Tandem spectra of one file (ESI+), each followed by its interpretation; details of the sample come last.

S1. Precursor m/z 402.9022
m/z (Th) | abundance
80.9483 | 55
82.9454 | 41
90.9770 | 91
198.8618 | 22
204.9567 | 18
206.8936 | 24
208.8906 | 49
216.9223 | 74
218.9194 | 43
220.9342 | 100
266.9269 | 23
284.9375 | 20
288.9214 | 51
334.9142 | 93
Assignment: Reads as inorganic or metal-containing ion. (p = 0.65). Elutes at 42 s.

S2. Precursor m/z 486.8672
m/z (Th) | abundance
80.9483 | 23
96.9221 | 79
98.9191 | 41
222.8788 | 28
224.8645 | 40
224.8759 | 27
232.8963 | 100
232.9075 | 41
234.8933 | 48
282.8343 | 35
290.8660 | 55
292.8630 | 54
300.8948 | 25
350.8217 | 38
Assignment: Reads as inorganic or metal-containing ion. (p = 0.65). Elutes at 43 s.

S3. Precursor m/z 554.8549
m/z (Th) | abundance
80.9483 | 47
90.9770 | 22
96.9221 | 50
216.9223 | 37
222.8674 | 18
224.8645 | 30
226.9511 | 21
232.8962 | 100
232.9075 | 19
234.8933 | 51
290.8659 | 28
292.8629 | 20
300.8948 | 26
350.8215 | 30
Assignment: Reads as inorganic or metal-containing ion. (p = 0.65). Elutes at 44 s.

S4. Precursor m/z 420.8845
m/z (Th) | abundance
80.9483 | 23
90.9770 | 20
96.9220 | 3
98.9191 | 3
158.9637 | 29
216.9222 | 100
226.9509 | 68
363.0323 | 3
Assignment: Reads as inorganic or metal-containing ion. (p = 0.80). Elutes at 45 s.

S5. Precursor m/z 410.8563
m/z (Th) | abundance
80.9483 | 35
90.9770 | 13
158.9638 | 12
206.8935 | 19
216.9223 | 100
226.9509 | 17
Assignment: Reads as inorganic or metal-containing ion. (p = 0.80). Elutes at 47 s.

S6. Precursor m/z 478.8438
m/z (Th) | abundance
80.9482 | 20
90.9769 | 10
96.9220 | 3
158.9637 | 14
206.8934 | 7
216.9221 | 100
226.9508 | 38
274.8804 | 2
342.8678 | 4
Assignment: Reads as inorganic or metal-containing ion. (p = 0.80). Elutes at 48 s.

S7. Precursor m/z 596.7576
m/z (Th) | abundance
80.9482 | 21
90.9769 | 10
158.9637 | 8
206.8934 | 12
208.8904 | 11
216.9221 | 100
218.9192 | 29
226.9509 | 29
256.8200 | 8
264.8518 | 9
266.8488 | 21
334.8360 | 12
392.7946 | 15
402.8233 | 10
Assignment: Reads as inorganic or metal-containing ion. (p = 0.80). Elutes at 50 s.

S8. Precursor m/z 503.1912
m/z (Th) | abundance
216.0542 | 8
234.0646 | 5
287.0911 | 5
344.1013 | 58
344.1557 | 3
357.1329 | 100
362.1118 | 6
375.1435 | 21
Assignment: Best ion formula, uncertain: C26H31O10+. (p = 0.68). Elutes at 123 s.
Fragment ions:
- 375.1435: C20H23O7+
- 357.1329: C20H21O6+
- 287.0911: C16H15O5+

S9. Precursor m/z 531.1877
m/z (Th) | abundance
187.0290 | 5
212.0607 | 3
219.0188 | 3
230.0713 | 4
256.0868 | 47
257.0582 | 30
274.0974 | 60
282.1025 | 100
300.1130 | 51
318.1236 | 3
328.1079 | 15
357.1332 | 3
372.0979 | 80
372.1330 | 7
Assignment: Mass differences fit C8H13NO5 to 328.1079. Candidate ion formulas, none certain: C28H27N4O7+ 0.25. Elutes at 125 s.

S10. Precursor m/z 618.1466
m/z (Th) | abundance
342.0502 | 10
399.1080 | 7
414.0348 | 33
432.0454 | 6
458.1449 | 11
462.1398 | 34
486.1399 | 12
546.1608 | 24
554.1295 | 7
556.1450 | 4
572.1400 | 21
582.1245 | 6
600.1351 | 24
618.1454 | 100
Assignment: Mass differences fit H2O to 600.1351, 2 H2O to 582.1245. Candidate ion formulas, none certain: C20H34N3O15P2+ 0.88. Top candidate: [M+H]+ of C20H33N3O15P2. If C20H34N3O15P2+: assigned ions: 600.1351 C20H32N3O14P2+, 582.1245 C20H30N3O13P2+, 572.1400 C19H32N3O13P2+, 556.1450 C19H32N3O12P2+, 554.1295 C19H30N3O12P2+, 546.1608 C18H34N3O12P2+, 486.1399 C16H30N3O10P2+, 462.1398 C14H30N3O10P2+, 458.1449 C15H30N3O9P2+, 432.0454 C12H20NO12P2+, 414.0348 C12H18NO11P2+, 399.1080 C13H25N2O8P2+, 342.0502 C10H18NO8P2+. Elutes at 131 s.

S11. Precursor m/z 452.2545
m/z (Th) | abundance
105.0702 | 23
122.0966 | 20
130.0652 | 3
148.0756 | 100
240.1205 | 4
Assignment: Best ion formula, uncertain: C26H34N3O4+. (p = 0.79). Elutes at 262 s.
Fragment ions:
- 148.0756: C9H10NO+
- 122.0966: C8H12N+
- 105.0702: C8H9+

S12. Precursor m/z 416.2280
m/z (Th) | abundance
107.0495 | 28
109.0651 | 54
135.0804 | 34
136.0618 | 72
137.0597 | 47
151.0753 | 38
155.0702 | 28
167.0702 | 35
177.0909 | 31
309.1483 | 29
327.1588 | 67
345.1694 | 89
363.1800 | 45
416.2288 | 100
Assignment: Ion C20H34NO8+, likely [M+NH4]+ of C20H30O8; structure open. (p = 0.76). Elutes at 291 s.
Fragment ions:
- 416.2288: precursor
- 363.1800: C20H27O6+ (loss of 2 H2O + NH3)
- 345.1694: C20H25O5+ (loss of H9NO3)
- 327.1588: C20H23O4+ (loss of H11NO4)
- 177.0909: C11H13O2+
- 167.0702: C9H11O3+
- 155.0702: C8H11O3+
- 151.0753: C9H11O2+
- 137.0597: C8H9O2+
- 135.0804: C9H11O+
- 109.0651: C7H9O+
- 107.0495: C7H7O+

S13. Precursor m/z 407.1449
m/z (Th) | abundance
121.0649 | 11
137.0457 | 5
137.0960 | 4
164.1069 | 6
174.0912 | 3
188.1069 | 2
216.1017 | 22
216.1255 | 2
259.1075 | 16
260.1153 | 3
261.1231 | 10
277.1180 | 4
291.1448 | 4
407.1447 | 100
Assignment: Candidate ion formulas, none certain: C19H23N2O8+ 0.80. Top candidate: [M+H]+ of C19H22N2O8. If C19H23N2O8+: main product ions: 277.1180 C14H17N2O4+, 261.1231 C14H17N2O3+, 259.1075 C14H15N2O3+, 216.1017 C13H14NO2+, 188.1069 C12H14NO+, 174.0912 C11H12NO+, 164.1069 C10H14NO+, 137.0960 C9H13O+, 121.0649 C8H9O+. Elutes at 305 s.

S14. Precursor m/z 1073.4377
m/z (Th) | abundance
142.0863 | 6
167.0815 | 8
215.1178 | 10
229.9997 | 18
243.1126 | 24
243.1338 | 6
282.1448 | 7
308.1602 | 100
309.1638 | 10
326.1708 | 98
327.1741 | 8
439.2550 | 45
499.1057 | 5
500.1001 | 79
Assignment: Fragments with one fitting formula: 167.0815 C8H11N2O2+, 142.0863 C7H12NO2+. Elutes at 323 s.

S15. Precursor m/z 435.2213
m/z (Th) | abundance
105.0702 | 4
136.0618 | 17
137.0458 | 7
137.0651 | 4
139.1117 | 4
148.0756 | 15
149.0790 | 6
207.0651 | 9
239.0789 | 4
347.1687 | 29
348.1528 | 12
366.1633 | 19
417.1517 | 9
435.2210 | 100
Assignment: Fragments with one fitting formula: 139.1117 C9H15O+, 137.0458 C5H5N4O+, 136.0618 C5H6N5+, 105.0702 C8H9+. Elutes at 328 s.

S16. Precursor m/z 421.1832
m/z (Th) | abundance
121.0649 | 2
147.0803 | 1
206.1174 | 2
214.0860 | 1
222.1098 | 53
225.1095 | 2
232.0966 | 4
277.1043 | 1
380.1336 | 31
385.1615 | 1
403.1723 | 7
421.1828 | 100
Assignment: Ion C20H30NaO8+, likely [M+Na]+ of C20H30O8; structure open. Another ion of the same compound would help confirm this. (p = 0.72). Elutes at 334 s.
Fragment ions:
- 421.1828: precursor
- 403.1723: C20H28NaO7+ (loss of H2O)
- 121.0649: C8H9O+

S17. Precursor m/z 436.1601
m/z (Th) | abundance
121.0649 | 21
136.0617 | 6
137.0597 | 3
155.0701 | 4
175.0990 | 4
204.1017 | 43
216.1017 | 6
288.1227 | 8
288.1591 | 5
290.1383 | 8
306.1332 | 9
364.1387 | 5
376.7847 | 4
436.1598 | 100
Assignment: Candidate ion formulas, none certain: C21H26NO9+ 0.85. If C21H26NO9+: fragment formulas: 364.1387 C18H22NO7+, 306.1332 C16H20NO5+, 290.1383 C16H20NO4+, 288.1591 C17H22NO3+, 288.1227 C16H18NO4+, 216.1017 C13H14NO2+, 204.1017 C12H14NO2+, 155.0701 C8H11O3+, 137.0597 C8H9O2+, 121.0649 C8H9O+. Elutes at 335 s.

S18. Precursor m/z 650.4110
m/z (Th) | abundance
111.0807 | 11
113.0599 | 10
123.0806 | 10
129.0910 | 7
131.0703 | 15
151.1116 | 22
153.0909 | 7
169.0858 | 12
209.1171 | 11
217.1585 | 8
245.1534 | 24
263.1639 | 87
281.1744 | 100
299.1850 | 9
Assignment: Ion C32H60NO12+, likely [M+NH4]+ of C32H56O12; structure open. (p = 0.79). Elutes at 338 s.
Fragment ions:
- 299.1850: C16H27O5+
- 281.1744: C16H25O4+
- 263.1639: C16H23O3+
- 245.1534: C16H21O2+
- 217.1585: C15H21O+
- 209.1171: C12H17O3+
- 169.0858: C9H13O3+
- 153.0909: C9H13O2+
- 151.1116: C10H15O+
- 131.0703: C6H11O3+
- 129.0910: C7H13O2+
- 123.0806: C8H11O+
- 113.0599: C6H9O2+
- 111.0807: C7H11O+

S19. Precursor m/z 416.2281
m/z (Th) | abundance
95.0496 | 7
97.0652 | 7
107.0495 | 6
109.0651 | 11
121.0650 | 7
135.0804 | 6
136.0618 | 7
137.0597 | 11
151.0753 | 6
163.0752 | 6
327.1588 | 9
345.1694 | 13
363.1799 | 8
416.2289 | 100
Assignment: Ion C20H34NO8+, likely [M+NH4]+ of C20H30O8; structure open. (p = 0.77). Elutes at 351 s.
Fragment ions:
- 416.2289: precursor
- 363.1799: C20H27O6+ (loss of 2 H2O + NH3)
- 345.1694: C20H25O5+ (loss of H9NO3)
- 327.1588: C20H23O4+ (loss of H11NO4)
- 163.0752: C10H11O2+
- 151.0753: C9H11O2+
- 137.0597: C8H9O2+
- 135.0804: C9H11O+
- 121.0650: C8H9O+
- 109.0651: C7H9O+
- 107.0495: C7H7O+
- 97.0652: C6H9O+
- 95.0496: C6H7O+

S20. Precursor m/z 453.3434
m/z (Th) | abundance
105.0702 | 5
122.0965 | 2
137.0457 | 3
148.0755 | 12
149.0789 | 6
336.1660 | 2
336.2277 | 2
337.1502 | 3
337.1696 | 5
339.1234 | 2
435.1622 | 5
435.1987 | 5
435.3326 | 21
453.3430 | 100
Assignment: Mass differences fit H2O to 435.3326. Candidate ion formulas, none certain: C24H45N4O4+ 0.85. Top candidate: [M+H]+ of C24H44N4O4. If C24H45N4O4+: peaks explained: 435.3326 C24H43N4O3+, 336.2277 C18H30N3O3+, 148.0755 C9H10NO+, 137.0457 C5H5N4O+, 122.0965 C8H12N+, 105.0702 C8H9+. Elutes at 354 s.

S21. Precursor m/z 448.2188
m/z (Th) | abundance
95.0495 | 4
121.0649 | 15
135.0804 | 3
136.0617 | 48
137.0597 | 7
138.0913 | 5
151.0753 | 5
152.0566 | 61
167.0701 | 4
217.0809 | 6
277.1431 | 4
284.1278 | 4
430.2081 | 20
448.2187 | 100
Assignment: Mass differences fit H2O to 430.2081. Candidate ion formulas, none certain: C21H30N5O6+ 0.77. Top candidate: [M+H]+ of C21H29N5O6. If C21H30N5O6+: main product ions: 430.2081 C21H28N5O5+, 284.1278 C17H18NO3+, 277.1431 C16H21O4+, 167.0701 C9H11O3+, 152.0566 C5H6N5O+, 151.0753 C9H11O2+, 138.0913 C8H12NO+, 137.0597 C8H9O2+, 136.0617 C5H6N5+, 135.0804 C9H11O+, 121.0649 C8H9O+, 95.0495 C6H7O+. Elutes at 365 s.

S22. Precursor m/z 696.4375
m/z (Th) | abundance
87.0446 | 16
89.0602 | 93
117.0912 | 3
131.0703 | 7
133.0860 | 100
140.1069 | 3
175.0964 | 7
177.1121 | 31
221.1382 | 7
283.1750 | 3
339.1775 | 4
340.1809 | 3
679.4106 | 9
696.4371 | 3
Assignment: Likely HO-PEG15-OH, OCCOCCOCCOCCOCCOCCOCCOCCOCCOCCOCCOCCOCCOCCOCCO (C30H62O16, [M+NH4]+). Class: Organooxygen compounds. (p = 0.87). Elutes at 366 s.
Fragment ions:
- 696.4371: precursor
- 679.4106: C30H63O16+ (loss of NH3)
- 221.1382: C10H21O5+ (piece *CCOCCOCCOCCOCCO)
- 177.1121: C8H17O4+ (piece *CCOCCOCCOCCO)
- 175.0964: C8H15O4+
- 133.0860: C6H13O3+ (piece *CCOCCOCCO)
- 131.0703: C6H11O3+
- 89.0602: C4H9O2+ (piece *CCOCCO)
- 87.0446: C4H7O2+
Candidates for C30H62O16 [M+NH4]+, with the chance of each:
- HO-PEG15-OH, OCCOCCOCCOCCOCCOCCOCCOCCOCCOCCOCCOCCOCCOCCOCCO (0.87)
- other (0.13)

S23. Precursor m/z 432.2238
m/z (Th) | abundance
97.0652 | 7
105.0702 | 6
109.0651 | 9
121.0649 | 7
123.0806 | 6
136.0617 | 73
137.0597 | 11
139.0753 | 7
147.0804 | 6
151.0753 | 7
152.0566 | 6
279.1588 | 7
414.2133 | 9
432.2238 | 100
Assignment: Best ion formula, uncertain: C21H30N5O5+. This spectrum alone may not be enough to confirm it. (p = 0.73). Elutes at 378 s.
Fragment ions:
- 432.2238: precursor
- 414.2133: C21H28N5O4+ (loss of H2O)
- 279.1588: C16H23O4+
- 152.0566: C5H6N5O+
- 151.0753: C9H11O2+
- 147.0804: C10H11O+
- 139.0753: C8H11O2+
- 137.0597: C8H9O2+
- 136.0617: C5H6N5+
- 123.0806: C8H11O+
- 121.0649: C8H9O+
- 109.0651: C7H9O+
- 105.0702: C8H9+
- 97.0652: C6H9O+

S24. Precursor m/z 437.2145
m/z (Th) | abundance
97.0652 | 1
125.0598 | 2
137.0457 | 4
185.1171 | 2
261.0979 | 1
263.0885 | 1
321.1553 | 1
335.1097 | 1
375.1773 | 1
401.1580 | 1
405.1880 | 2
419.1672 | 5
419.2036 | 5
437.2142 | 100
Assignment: Mass differences fit H2O to 419.2036, CH4O to 405.1880. Fragments with one fitting formula: 137.0457 C5H5N4O+, 125.0598 C7H9O2+, 97.0652 C6H9O+. Elutes at 388 s.

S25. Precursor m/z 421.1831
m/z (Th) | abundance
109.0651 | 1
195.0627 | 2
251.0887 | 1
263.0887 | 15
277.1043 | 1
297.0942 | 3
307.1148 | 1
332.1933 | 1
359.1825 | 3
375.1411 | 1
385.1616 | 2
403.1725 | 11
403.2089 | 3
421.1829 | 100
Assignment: Best ion formula, uncertain: C20H30NaO8+. (p = 0.60). Elutes at 390 s.
Fragment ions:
- 421.1829: precursor
- 403.1725: C20H28NaO7+ (loss of H2O)
- 375.1411: C18H24NaO7+ (loss of C2H6O)
- 359.1825: C19H28NaO5+ (loss of CH2O3)
- 307.1148: C14H20NaO6+
- 297.0942: C12H18NaO7+
- 277.1043: C13H18NaO5+
- 263.0887: C12H16NaO5+
- 251.0887: C11H16NaO5+
- 195.0627: C8H12NaO4+
- 109.0651: C7H9O+

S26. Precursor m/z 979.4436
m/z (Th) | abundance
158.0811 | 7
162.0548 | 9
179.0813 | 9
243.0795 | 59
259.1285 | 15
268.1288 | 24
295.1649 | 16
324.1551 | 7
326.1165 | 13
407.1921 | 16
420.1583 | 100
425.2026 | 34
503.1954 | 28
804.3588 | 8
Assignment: Fragments with one fitting formula: 158.0811 C7H12NO3+. Elutes at 405 s.

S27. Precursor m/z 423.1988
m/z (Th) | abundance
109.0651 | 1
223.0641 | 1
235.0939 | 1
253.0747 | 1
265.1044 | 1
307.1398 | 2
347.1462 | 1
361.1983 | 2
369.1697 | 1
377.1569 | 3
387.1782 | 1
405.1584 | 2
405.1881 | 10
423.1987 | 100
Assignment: Best ion formula, uncertain: C20H32NaO8+. (p = 0.60). Elutes at 408 s.
Fragment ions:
- 423.1987: precursor
- 405.1881: C20H30NaO7+ (loss of H2O)
- 377.1569: C18H26NaO7+ (loss of C2H6O)
- 361.1983: C19H30NaO5+ (loss of CH2O3)
- 347.1462: C17H24NaO6+ (loss of C3H8O2)
- 307.1398: C13H23O8+
- 265.1044: C12H18NaO5+
- 235.0939: C11H16NaO4+
- 109.0651: C7H9O+

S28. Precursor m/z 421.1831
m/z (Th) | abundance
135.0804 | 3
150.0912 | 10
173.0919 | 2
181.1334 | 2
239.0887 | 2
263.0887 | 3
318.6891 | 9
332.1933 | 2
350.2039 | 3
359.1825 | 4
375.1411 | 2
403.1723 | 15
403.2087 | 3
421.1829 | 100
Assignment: Best ion formula, uncertain: C20H30NaO8+. Elutes at 411 s.

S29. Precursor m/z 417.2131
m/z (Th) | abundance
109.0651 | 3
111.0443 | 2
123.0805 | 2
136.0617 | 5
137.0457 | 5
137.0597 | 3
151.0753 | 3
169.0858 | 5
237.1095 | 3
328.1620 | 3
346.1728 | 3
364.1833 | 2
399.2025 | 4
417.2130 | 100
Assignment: Mass differences fit H2O to 399.2025. Fragments with one fitting formula: 137.0597 C8H9O2+, 137.0457 C5H5N4O+, 136.0617 C5H6N5+, 123.0805 C8H11O+, 111.0443 C6H7O2+, 109.0651 C7H9O+. Elutes at 413 s.

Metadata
Source: Cyanobacteria
Mass spectrometer: Q Exactive
Preparation in this study: Crude extract, SPE fractions and purified compound analysed by UHR-MS/MS on a Q Exactive at 140k resolution.
Method: Q Exactive, 140k resolution
Study: MS/MS screening of Rivulariapeptolide Extracts
